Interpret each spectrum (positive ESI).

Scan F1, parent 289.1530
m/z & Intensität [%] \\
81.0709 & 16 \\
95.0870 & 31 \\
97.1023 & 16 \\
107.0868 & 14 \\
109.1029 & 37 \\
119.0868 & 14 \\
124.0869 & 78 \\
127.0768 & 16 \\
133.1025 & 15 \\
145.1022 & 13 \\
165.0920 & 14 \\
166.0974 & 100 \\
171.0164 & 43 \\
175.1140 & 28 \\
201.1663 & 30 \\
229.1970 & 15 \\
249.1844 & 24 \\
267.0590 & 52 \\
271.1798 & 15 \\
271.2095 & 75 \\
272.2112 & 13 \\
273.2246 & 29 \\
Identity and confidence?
Low-mass fragments fit 166.0974 C8H12N3O+, 165.0920 C10H13O2+, 124.0869 C6H10N3+. Formula: undetermined. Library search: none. Observed at 313 s.

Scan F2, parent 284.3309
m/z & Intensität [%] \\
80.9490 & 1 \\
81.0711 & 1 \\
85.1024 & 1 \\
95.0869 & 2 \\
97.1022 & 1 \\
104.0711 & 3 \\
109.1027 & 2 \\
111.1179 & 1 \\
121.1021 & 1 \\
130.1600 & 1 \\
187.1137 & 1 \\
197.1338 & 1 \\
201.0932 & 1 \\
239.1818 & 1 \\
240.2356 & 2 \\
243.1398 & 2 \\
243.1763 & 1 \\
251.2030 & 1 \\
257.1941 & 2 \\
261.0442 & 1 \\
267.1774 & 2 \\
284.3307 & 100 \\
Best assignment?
Ion formula probably C19H42N+. Observed at 313 s.

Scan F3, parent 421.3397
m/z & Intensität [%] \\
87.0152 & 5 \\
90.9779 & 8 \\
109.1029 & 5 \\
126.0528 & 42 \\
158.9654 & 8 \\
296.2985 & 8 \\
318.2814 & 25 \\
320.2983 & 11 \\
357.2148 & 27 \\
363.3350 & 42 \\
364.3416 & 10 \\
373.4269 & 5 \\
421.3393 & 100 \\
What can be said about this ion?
Composition C23H46N2NaO3+; not identified further. This ion alone may not settle the call. Observed at 312 s.

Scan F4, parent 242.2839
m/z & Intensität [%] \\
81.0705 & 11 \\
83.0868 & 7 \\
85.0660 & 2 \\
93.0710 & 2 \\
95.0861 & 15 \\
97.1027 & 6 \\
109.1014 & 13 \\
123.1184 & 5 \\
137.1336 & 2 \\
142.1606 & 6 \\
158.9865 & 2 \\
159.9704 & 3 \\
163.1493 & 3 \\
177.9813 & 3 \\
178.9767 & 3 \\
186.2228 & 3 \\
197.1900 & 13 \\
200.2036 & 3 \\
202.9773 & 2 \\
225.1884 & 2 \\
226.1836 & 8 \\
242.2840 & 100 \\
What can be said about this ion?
Ion formula probably C16H36N+. Observed at 312 s.

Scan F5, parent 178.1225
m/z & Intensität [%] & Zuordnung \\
81.0711 & 1 &  \\
88.0221 & 4 &  \\
90.9490 & 1 &  \\
91.0547 & 11 & C7H7+ (C4H9NO lost) \\
93.0710 & 1 &  \\
95.0867 & 2 &  \\
109.1023 & 1 &  \\
113.9640 & 5 &  \\
116.9734 & 3 &  \\
119.0494 & 43 & C8H7O+ (C3H9N lost) \\
120.0542 & 5 &  \\
121.0658 & 1 &  \\
128.9525 & 4 &  \\
131.9760 & 3 &  \\
133.1024 & 1 &  \\
138.9944 & 1 &  \\
146.9623 & 2 &  \\
147.0456 & 1 &  \\
155.9747 & 7 &  \\
161.0610 & 1 &  \\
161.0975 & 1 &  \\
178.1225 & 100 & precursor \\
Which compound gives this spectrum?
Composition C11H16NO+; not identified further. This scan alone may not settle the call. Observed at 314 s.

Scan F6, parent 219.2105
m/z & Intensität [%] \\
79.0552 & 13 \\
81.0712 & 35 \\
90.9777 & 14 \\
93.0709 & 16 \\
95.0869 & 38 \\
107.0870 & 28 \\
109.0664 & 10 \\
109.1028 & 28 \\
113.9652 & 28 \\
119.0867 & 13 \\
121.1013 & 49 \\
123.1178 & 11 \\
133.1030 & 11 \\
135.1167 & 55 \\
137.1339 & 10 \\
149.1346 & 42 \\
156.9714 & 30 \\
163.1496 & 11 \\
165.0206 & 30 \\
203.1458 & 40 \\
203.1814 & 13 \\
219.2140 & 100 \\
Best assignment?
Composition C16H27+; not identified further. This scan alone may not settle the call. Observed at 315 s.

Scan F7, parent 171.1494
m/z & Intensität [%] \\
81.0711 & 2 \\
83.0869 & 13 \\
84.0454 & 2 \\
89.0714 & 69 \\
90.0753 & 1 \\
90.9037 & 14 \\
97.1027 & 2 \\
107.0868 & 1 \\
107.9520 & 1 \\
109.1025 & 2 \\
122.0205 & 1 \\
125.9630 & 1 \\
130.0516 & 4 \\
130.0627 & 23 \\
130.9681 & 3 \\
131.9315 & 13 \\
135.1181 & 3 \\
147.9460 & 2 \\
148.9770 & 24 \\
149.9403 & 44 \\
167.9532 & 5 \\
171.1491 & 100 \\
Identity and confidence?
Ion formula probably C9H19N2O+. The call may need more than this one scan. Observed at 317 s.

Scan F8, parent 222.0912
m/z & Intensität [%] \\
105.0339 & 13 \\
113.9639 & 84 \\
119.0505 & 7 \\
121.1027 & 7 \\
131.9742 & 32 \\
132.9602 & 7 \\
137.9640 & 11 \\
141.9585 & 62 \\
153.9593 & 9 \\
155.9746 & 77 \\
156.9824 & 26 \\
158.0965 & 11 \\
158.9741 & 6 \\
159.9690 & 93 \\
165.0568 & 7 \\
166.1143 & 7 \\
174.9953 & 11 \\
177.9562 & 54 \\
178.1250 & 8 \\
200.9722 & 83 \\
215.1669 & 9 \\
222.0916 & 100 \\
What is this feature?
Probably not a sample metabolite as such: iron adduct ion, FeC8H22O3+. Observed at 314 s.

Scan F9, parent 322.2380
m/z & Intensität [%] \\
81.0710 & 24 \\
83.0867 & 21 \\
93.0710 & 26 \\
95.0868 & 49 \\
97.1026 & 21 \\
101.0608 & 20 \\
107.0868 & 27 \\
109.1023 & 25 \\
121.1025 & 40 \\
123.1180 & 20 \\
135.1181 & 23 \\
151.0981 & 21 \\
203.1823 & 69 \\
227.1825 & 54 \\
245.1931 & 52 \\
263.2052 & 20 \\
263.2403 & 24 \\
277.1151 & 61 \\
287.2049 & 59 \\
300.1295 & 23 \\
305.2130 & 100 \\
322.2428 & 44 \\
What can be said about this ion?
Ion formula probably C19H32NO3+. This ion alone may not settle the call. Observed at 318 s.

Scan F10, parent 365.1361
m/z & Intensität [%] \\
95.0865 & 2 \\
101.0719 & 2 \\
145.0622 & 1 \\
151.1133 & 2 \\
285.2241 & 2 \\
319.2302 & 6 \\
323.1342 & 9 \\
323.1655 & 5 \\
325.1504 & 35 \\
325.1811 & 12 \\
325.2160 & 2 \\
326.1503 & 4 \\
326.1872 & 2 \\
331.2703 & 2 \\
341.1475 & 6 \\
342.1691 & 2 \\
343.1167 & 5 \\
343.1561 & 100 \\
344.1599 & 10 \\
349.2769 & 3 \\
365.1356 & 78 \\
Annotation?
Composition C20H22NaO5+; not identified further. This ion alone may not settle the call. Some main peaks are unassigned, so the spectrum may be mixed. Observed at 316 s.

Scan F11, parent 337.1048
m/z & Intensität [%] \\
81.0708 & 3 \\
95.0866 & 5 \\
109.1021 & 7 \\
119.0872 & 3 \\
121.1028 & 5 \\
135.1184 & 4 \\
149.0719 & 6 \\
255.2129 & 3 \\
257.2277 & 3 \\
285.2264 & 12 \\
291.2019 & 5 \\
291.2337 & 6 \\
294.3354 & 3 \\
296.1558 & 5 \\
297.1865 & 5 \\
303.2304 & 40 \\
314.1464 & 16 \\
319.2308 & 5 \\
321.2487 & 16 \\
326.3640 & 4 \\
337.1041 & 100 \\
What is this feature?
Ion formula probably C18H18NaO5+. This scan alone may not settle the call. Observed at 317 s.

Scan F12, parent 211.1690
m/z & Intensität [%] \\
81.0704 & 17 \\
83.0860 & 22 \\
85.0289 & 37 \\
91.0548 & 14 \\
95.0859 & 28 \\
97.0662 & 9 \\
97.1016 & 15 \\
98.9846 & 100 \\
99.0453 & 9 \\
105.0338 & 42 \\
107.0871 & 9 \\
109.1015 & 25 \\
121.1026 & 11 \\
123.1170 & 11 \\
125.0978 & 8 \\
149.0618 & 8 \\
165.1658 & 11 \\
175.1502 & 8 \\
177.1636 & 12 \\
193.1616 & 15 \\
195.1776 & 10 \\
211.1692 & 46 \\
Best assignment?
Ion C13H23O2+, likely [M+H]+ of C13H22O2; structure open. Observed at 313 s.

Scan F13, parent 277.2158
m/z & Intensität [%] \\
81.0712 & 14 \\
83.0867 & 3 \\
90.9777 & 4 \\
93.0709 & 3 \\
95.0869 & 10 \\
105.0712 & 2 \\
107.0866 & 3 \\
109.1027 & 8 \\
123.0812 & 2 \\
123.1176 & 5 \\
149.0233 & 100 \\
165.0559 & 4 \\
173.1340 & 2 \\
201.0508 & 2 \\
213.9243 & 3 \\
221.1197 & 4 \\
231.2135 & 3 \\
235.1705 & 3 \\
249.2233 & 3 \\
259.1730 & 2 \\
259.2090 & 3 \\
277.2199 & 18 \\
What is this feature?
Composition C18H29O2+; not identified further. This scan alone may not settle the call. Some main peaks are unassigned, so the spectrum may be mixed. Observed at 312 s.

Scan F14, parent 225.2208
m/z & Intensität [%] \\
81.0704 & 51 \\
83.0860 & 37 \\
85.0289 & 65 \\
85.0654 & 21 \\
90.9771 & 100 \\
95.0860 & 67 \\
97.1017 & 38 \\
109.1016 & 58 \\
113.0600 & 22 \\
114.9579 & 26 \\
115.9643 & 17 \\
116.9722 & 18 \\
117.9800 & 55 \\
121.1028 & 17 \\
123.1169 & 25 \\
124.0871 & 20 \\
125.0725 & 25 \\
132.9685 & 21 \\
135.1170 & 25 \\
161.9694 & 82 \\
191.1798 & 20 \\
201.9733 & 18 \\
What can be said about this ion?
Ion C15H29O+, likely [M+H]+ of C15H28O; structure open. Some main peaks are unassigned, so the spectrum may be mixed. Observed at 316 s.

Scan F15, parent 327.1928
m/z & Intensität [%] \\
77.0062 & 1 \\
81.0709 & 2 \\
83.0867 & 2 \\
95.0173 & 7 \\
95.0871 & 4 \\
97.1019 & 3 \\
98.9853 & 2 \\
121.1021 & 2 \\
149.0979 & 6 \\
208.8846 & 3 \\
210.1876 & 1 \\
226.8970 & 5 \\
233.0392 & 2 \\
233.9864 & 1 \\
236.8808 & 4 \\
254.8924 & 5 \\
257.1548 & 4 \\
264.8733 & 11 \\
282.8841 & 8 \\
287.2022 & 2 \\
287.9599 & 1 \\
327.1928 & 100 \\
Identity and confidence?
Composition C19H28NaO3+; not identified further. This ion alone may not settle the call. Observed at 313 s.

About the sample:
Sample origin: Homo sapiens
MS platform: Q Exactive
Preparation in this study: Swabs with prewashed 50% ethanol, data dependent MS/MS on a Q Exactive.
Material: skin or object surface swab
Extract: 50% ethanol swab
Project: MS Group 4 Person 4.1 through 4.4
